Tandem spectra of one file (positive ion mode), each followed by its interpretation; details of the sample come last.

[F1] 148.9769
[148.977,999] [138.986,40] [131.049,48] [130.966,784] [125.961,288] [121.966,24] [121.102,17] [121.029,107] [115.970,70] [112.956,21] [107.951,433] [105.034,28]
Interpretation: Likely inorganic or metal-containing ion. Observed at 709 s.

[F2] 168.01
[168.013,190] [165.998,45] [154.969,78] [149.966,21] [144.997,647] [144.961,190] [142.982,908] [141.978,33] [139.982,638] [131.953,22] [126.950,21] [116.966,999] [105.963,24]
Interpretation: Likely inorganic or metal-containing ion. Observed at 709 s.

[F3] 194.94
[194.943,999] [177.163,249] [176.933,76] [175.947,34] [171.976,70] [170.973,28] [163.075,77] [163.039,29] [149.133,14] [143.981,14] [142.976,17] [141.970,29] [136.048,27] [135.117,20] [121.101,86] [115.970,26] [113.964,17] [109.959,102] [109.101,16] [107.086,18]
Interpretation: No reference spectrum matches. Formula: undetermined. Observed at 708 s.

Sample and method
Acquired on: qExactive
Run type: blank
Method: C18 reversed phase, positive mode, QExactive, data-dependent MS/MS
Project: Fermentation Festival Samples GNPS
Tags: Fermentation
Accession: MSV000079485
